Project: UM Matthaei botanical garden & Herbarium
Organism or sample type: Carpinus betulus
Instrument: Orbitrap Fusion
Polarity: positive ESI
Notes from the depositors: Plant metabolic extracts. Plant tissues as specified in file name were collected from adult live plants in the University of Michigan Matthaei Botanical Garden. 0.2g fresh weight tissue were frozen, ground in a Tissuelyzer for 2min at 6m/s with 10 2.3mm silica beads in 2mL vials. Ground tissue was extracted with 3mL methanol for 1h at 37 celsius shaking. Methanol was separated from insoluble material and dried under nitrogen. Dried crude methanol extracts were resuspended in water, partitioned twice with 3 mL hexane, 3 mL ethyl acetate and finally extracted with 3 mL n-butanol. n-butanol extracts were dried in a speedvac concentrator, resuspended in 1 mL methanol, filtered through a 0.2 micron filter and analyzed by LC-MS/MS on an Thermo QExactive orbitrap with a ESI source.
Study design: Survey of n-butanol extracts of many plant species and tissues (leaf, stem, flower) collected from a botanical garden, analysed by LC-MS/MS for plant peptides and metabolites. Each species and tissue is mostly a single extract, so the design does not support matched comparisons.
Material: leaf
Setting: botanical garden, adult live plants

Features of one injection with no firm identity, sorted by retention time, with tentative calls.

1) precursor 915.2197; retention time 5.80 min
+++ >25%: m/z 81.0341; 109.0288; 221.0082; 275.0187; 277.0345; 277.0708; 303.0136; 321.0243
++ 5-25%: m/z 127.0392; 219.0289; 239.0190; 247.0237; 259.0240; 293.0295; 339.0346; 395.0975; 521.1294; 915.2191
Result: Low-mass fragments fit 109.0288 C6H5O2+, 81.0341 C5H5O+.

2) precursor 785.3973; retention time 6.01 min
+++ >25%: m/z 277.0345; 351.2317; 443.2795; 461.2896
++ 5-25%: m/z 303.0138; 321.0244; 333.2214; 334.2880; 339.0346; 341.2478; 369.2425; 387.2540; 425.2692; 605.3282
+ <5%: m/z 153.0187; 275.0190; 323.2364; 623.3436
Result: Ion C39H61O16+, likely [M+H]+ of C39H60O16; structure open.

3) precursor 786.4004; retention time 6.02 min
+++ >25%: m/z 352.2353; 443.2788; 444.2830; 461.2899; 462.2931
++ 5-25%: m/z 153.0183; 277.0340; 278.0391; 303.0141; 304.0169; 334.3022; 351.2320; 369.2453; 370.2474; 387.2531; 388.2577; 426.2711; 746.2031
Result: Tentative composition C39H61O16+. What was isolated is the M+1 isotope of that ion.

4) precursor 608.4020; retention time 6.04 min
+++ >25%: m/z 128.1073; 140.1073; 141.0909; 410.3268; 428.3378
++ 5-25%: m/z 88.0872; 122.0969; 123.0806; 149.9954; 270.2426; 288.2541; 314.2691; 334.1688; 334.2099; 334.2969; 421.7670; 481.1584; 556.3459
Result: Tentative formulas, best first: C31H54N5O7+, score 0.27. Mass differences fit C6H12O6 to 428.3378. Low-mass fragments fit 140.1073 C8H14NO+, 128.1073 C7H14NO+, 123.0806 C8H11O+, 122.0969 C8H12N+, 88.0872 C3H10N3+.

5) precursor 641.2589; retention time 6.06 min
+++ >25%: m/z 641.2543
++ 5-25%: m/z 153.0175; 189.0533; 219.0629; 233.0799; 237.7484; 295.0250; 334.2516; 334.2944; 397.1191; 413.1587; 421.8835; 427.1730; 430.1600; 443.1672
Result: Tentative composition C32H42NaO12+. This scan alone may not settle the call.

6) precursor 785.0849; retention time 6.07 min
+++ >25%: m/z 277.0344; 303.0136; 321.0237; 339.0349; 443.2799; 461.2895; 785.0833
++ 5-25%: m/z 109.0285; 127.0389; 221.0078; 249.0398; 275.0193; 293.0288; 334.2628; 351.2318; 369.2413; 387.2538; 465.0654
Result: Assigned ions: 339.0349 C14H11O10+, 321.0237 C14H9O9+, 277.0344 C13H9O7+. Ion C34H25O22+, likely [M+H]+ of C34H24O22; structure open. Class: Tannins.
Structure candidates for C34H24O22 [M+H]+, most likely first: Pedunculagin, O=C1OCC2OC(O)C3OC(=O)c4cc(O)c(O)c(O)c4-c4c(cc(O)c(O)c4O)C(=O)OC3C2OC(=O)c2cc(O)c(O)c(O)c2-c2c1cc(O)c(O)c2O (30%) | not listed (70%)

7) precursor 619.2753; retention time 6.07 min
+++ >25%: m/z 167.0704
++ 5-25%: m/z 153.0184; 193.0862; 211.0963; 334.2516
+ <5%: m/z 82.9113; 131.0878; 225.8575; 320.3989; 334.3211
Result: Ion C33H39N4O8+, likely [M+H]+ of C33H38N4O8; structure open. This scan alone may not settle the call.

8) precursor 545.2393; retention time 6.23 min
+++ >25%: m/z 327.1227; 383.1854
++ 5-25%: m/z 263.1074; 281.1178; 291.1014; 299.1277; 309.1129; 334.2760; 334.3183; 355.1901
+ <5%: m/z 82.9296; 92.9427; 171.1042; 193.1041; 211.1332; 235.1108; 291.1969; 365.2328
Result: Tentative composition C29H37O10+. This scan alone may not settle the call.
